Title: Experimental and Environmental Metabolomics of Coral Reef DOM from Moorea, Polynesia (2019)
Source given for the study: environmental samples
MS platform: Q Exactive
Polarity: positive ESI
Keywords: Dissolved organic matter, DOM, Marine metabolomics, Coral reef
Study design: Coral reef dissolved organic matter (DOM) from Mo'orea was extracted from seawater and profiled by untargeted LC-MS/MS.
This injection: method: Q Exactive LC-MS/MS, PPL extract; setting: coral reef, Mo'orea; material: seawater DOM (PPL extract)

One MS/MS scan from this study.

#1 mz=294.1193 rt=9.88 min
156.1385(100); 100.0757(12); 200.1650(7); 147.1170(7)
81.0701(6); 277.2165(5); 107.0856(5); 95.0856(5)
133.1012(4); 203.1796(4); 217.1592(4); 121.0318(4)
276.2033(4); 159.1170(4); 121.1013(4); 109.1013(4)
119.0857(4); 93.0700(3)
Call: Tentative formulas, best first: C12H24NO3S2+ (80% of fragment height). If right, neutral C12H23NO3S2, [M+H]+. Assuming C12H24NO3S2+: fragment formulas: 200.1650 C11H22NO2+, 156.1385 C9H18NO+, 147.1170 C11H15+, 121.0318 C4H9O2S+, 107.0856 C8H11+, 100.0757 C5H10NO+, 95.0856 C7H11+, 81.0701 C6H9+.
